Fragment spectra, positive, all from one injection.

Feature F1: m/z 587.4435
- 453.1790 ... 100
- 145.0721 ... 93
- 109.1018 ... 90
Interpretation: Ion formula probably C33H64O6P+. A better scan would help confirm this. It comes off at 21.5 min.

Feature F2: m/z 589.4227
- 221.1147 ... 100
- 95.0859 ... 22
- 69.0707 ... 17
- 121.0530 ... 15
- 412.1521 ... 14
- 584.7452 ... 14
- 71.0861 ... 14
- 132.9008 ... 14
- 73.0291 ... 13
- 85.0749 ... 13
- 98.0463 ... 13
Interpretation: By mass alone: 95.0859 C7H11+, 73.0291 C3H5O2+, 71.0861 C5H11+. No formula scored well. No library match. It comes off at 21.6 min.

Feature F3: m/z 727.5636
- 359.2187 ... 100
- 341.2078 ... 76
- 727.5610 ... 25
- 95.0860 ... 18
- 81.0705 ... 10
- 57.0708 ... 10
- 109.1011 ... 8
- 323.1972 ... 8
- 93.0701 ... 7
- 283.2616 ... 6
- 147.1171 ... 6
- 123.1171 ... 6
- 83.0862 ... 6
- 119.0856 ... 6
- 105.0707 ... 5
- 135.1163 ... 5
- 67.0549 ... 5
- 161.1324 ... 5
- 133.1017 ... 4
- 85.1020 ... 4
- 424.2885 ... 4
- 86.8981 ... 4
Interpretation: Ion formula probably C47H76NaO4+. It comes off at 21.6 min.

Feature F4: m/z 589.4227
- 59.0612 ... 100
- 57.0706 ... 93 <C4H9+>
- 147.1169 ... 91 <C11H15+>
- 81.0705 ... 83 <C6H9+>
- 109.1017 ... 82 <C8H13+>
- 107.0863 ... 65 <C8H11+>
- 221.1140 ... 65
- 83.0863 ... 63 <C6H11+>
- 73.0291 ... 58 <C3H5O2+>
Interpretation: Ion formula probably C32H62O7P+. A better scan would help confirm this. Confidence 0.72. It comes off at 21.6 min.

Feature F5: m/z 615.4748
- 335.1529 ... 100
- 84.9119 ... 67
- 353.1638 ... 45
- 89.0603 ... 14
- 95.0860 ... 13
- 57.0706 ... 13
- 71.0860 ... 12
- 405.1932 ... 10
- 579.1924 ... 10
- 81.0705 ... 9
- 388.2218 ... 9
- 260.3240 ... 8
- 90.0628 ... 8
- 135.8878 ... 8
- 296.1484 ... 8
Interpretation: By mass alone: 95.0860 C7H11+, 89.0603 C4H9O2+, 81.0705 C6H9+, 71.0860 C5H11+. No formula scored well. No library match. It comes off at 21.6 min.

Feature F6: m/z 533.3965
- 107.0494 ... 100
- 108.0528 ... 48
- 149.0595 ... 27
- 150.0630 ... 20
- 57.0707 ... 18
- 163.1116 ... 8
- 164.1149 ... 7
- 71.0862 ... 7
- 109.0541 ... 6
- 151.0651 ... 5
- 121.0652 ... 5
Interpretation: By mass alone: 107.0494 C7H7O+, 71.0862 C5H11+. No formula scored well. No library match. It comes off at 21.7 min.

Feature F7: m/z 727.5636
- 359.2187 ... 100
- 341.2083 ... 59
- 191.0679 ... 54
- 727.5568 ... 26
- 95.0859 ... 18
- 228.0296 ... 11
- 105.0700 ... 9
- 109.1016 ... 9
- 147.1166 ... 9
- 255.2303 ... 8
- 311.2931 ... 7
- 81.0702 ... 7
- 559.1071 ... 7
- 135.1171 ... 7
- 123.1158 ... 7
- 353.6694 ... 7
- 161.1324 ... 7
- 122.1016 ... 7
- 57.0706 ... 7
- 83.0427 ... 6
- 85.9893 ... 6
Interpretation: By mass alone: 135.1171 C10H15+, 109.1016 C8H13+, 105.0700 C8H9+, 95.0859 C7H11+, 81.0702 C6H9+. No formula scored well. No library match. It comes off at 21.7 min.

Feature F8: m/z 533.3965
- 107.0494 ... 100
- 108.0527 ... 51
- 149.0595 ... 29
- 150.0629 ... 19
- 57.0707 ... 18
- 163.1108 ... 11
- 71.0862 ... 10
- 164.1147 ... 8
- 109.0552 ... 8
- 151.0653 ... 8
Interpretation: By mass alone: 107.0494 C7H7O+, 71.0862 C5H11+. No formula scored well. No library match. It comes off at 21.8 min.

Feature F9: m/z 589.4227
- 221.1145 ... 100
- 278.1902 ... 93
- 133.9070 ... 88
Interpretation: Ion formula probably C32H62O7P+. A better scan would help confirm this. It comes off at 21.8 min.

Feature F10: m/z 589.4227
- 81.0705 ... 100 <C6H9+>
- 193.0125 ... 98
- 182.1067 ... 76
- 58.0708 ... 74
- 73.0290 ... 72 <C3H5O2+>
- 277.1716 ... 71
Interpretation: [M+H-H2O]+ of C32H63O8P; a weak lead is CCCCCCCCCCCCCC(=O)OCC(COP(=O)(O)OC)OC(=O)CCCCCCCCCCCCC or something close to it. A better scan would help confirm this. Confidence 0.68. It comes off at 21.9 min.

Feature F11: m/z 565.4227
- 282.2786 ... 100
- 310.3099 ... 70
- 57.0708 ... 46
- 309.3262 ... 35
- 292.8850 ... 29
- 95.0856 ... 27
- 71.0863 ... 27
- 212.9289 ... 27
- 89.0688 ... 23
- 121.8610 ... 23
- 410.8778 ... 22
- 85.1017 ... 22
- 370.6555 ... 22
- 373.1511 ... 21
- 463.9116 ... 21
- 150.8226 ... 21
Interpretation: By mass alone: 95.0856 C7H11+, 85.1017 C6H13+, 71.0863 C5H11+. No formula scored well. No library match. It comes off at 21.9 min.

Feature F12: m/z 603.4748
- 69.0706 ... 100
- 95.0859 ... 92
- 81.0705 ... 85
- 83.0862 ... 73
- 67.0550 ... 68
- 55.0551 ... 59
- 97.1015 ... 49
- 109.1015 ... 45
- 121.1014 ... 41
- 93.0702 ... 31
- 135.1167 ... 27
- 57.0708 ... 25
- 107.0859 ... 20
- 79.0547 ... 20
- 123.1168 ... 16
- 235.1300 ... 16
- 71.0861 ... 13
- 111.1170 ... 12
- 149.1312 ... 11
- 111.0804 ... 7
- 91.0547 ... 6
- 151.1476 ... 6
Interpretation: Ranked ion formulas (unconfirmed): C34H68O6P+ (score 0.60, explains 73%). If right, neutral C34H67O6P, [M+H]+. If C34H68O6P+: fragment formulas: 135.1167 C10H15+, 123.1168 C9H15+, 121.1014 C9H13+, 111.1170 C8H15+, 111.0804 C7H11O+, 109.1015 C8H13+, 107.0859 C8H11+, 97.1015 C7H13+, 95.0859 C7H11+, 93.0702 C7H9+, 91.0547 C7H7+, 83.0862 C6H11+, 81.0705 C6H9+, 79.0547 C6H7+, 71.0861 C5H11+, 69.0706 C5H9+, 67.0550 C5H7+, 57.0708 C4H9+, 55.0551 C4H7+. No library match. It comes off at 21.9 min.

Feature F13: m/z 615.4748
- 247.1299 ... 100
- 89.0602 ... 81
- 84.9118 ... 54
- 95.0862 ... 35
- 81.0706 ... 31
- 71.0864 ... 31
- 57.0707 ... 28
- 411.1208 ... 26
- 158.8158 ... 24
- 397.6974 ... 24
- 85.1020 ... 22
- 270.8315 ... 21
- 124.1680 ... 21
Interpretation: By mass alone: 95.0862 C7H11+, 89.0602 C4H9O2+, 85.1020 C6H13+, 81.0706 C6H9+. No formula scored well. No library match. It comes off at 21.9 min.

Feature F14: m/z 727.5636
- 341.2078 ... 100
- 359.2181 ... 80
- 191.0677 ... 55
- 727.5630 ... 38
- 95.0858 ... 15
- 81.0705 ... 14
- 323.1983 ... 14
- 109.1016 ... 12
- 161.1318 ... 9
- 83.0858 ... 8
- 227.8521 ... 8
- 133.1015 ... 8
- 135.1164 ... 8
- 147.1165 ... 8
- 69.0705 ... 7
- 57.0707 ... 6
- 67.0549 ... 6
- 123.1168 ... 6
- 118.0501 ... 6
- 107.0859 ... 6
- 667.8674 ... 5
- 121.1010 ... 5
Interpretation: By mass alone: 133.1015 C10H13+, 118.0501 C4H8NO3+, 109.1016 C8H13+, 107.0859 C8H11+, 95.0858 C7H11+, 83.0858 C6H11+, 81.0705 C6H9+, 69.0705 C5H9+, 67.0549 C5H7+. No formula scored well. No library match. It comes off at 22.0 min.

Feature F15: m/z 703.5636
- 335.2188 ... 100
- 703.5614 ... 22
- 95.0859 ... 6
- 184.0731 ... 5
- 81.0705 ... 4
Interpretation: Ion formula probably C45H76NaO4+. It comes off at 22.0 min.

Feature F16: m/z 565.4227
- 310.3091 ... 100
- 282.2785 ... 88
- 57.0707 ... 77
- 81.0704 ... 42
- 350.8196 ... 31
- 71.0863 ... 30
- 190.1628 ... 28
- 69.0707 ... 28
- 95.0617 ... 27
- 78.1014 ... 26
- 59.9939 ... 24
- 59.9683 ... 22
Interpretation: By mass alone: 81.0704 C6H9+, 71.0863 C5H11+. No formula scored well. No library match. It comes off at 22.1 min.

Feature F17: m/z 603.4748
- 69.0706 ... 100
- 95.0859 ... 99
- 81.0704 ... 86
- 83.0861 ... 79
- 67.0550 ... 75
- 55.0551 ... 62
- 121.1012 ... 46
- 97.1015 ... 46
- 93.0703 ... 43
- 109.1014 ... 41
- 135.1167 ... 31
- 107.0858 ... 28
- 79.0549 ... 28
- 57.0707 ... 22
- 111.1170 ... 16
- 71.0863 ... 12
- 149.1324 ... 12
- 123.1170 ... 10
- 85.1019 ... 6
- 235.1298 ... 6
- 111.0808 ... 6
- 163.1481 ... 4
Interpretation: Ranked ion formulas (unconfirmed): C34H68O6P+ (score 0.53, explains 80%). If right, neutral C34H67O6P, [M+H]+. If C34H68O6P+: fragment formulas: 163.1481 C12H19+, 149.1324 C11H17+, 135.1167 C10H15+, 123.1170 C9H15+, 121.1012 C9H13+, 111.1170 C8H15+, 111.0808 C7H11O+, 109.1014 C8H13+, 107.0858 C8H11+, 97.1015 C7H13+, 95.0859 C7H11+, 93.0703 C7H9+, 85.1019 C6H13+, 83.0861 C6H11+, 81.0704 C6H9+, 79.0549 C6H7+, 71.0863 C5H11+, 69.0706 C5H9+, 67.0550 C5H7+, 57.0707 C4H9+, 55.0551 C4H7+. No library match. It comes off at 22.1 min.

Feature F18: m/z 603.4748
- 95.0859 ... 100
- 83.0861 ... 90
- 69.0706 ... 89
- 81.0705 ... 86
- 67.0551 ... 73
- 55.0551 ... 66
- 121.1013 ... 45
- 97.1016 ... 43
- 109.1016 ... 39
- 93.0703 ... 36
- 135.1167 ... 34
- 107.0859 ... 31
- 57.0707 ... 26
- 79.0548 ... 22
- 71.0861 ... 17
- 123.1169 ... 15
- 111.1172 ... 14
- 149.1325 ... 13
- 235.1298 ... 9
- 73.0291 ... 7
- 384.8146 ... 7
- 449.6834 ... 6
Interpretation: By mass alone: 123.1169 C9H15+, 121.1013 C9H13+, 111.1172 C8H15+, 109.1016 C8H13+, 107.0859 C8H11+, 97.1016 C7H13+, 95.0859 C7H11+, 93.0703 C7H9+, 83.0861 C6H11+, 81.0705 C6H9+, 79.0548 C6H7+, 73.0291 C3H5O2+, 71.0861 C5H11+, 69.0706 C5H9+. No formula scored well. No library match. It comes off at 22.2 min.

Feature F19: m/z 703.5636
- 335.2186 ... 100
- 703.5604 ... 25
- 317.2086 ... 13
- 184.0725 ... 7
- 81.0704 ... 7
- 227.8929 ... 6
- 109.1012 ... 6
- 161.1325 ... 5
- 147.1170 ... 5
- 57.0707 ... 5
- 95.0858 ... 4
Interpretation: By mass alone: 109.1012 C8H13+, 81.0704 C6H9+. No formula scored well. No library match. It comes off at 22.2 min.

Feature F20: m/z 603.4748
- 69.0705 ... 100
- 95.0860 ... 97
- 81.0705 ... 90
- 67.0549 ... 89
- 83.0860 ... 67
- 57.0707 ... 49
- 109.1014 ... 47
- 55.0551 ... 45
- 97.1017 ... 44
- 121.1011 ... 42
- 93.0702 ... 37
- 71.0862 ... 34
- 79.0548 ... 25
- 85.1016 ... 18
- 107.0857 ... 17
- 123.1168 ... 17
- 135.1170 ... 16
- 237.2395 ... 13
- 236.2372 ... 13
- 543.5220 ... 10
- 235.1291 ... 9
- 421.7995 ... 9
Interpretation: Ranked ion formulas (unconfirmed): C34H68O6P+ (score 0.60, explains 72%). If right, neutral C34H67O6P, [M+H]+. If C34H68O6P+: peaks explained: 135.1170 C10H15+, 123.1168 C9H15+, 121.1011 C9H13+, 109.1014 C8H13+, 107.0857 C8H11+, 97.1017 C7H13+, 95.0860 C7H11+, 93.0702 C7H9+, 85.1016 C6H13+, 83.0860 C6H11+, 81.0705 C6H9+, 79.0548 C6H7+, 71.0862 C5H11+, 69.0705 C5H9+, 67.0549 C5H7+, 57.0707 C4H9+, 55.0551 C4H7+. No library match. It comes off at 22.2 min.

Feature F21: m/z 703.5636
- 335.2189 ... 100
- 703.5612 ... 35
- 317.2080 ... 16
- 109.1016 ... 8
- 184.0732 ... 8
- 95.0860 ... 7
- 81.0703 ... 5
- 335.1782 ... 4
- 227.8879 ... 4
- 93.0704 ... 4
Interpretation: By mass alone: 109.1016 C8H13+, 95.0860 C7H11+, 81.0703 C6H9+. No formula scored well. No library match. It comes off at 22.2 min.

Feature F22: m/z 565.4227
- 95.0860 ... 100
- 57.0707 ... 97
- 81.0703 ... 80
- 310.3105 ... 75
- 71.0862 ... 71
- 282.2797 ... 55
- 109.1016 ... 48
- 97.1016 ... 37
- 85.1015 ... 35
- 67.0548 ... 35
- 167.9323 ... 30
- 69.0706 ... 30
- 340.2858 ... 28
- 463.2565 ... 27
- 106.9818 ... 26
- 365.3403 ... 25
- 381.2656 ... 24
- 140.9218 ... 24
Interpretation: By mass alone: 109.1016 C8H13+, 97.1016 C7H13+, 95.0860 C7H11+, 85.1015 C6H13+, 81.0703 C6H9+, 71.0862 C5H11+, 69.0706 C5H9+, 67.0548 C5H7+. No formula scored well. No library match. It comes off at 22.3 min.

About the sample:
Source: Homo sapiens
Instrument: Q Exactive Plus
Sample: clinical group: lean, no diabetes; material: blood plasma; extract: MTBE/methanol
Title: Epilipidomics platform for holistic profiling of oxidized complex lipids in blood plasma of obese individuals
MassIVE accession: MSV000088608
